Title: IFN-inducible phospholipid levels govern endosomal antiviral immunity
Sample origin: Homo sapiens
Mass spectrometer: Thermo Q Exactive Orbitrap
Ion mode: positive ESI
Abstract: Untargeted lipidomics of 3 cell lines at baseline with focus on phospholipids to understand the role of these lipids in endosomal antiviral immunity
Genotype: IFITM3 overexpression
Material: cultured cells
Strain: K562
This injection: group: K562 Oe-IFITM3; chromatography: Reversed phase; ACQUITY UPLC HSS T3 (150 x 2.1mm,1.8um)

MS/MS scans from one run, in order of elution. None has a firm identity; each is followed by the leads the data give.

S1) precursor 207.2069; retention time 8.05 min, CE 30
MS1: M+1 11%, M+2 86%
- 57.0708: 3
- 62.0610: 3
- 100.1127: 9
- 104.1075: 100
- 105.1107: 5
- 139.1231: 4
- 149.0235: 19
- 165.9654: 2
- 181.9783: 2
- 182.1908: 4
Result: The ion at 104.1075 would be the monomer if this is a proton-bound dimer. Small ions: 104.1075 C5H14NO+.

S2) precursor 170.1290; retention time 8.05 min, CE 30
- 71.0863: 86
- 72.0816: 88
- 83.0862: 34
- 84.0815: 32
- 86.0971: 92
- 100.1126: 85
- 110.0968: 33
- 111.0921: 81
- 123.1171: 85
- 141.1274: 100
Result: Best ion formula, uncertain: C8H16N3O+. Estimated probability 0.59. The spectrum may be mixed.

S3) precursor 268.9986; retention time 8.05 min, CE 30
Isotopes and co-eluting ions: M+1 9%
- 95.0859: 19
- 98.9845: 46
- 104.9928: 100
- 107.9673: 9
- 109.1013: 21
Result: Likely salt cluster ion: C6H9O6Na4+. This scan alone may not settle the call. Estimated probability 0.95.
